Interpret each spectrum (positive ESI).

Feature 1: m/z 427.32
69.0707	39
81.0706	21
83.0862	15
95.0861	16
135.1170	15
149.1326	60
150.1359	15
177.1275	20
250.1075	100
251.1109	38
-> Fragments with one fitting formula: 149.1326 C11H17+, 95.0861 C7H11+, 83.0862 C6H11+, 81.0706 C6H9+, 69.0707 C5H9+. RT 42.2 min.

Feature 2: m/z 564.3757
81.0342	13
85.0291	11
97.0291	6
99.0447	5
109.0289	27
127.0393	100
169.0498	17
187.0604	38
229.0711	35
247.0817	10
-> Fragments with one fitting formula: 127.0393 C6H7O3+, 109.0289 C6H5O2+, 99.0447 C5H7O2+, 97.0291 C5H5O2+, 85.0291 C4H5O2+, 81.0342 C5H5O+. RT 42.2 min.

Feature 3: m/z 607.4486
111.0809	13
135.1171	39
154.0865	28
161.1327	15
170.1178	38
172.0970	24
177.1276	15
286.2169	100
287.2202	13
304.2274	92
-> Possibly a dimer of the ion at 304.2274. Fragments with one fitting formula: 161.1327 C12H17+, 111.0809 C7H11O+. RT 42.2 min.

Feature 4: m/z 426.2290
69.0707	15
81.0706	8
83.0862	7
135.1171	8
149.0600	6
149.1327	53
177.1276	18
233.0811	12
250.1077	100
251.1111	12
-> Fragments with one fitting formula: 149.1327 C11H17+, 83.0862 C6H11+, 81.0706 C6H9+, 69.0707 C5H9+. RT 42.2 min.

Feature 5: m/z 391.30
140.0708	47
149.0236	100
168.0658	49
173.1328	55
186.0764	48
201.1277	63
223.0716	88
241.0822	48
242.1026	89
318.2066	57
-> Unknown. RT 42.2 min.

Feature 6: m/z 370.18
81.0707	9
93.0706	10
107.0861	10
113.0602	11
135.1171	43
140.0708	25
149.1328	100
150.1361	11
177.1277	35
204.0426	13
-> Fragments with one fitting formula: 149.1328 C11H17+, 113.0602 C6H9O2+, 107.0861 C8H11+, 93.0706 C7H9+, 81.0707 C6H9+. RT 42.2 min.

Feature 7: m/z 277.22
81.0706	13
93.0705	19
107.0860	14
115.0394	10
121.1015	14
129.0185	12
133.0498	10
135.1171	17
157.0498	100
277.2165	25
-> Unassigned. RT 42.2 min.

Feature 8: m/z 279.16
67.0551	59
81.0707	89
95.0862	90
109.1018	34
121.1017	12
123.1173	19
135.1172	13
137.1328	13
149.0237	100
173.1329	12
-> Fragments with one fitting formula: 137.1328 C10H17+, 123.1173 C9H15+, 121.1017 C9H13+, 109.1018 C8H13+, 95.0862 C7H11+, 81.0707 C6H9+, 67.0551 C5H7+. RT 42.2 min.

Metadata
Organism: Aspergillus aculeatus
Acquired on: Q Exactive
Study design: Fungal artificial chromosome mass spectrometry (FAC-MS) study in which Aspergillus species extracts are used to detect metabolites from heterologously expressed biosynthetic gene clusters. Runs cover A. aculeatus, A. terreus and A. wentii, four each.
Dataset: FAC-MS A terreus
Tags: FAC-MS
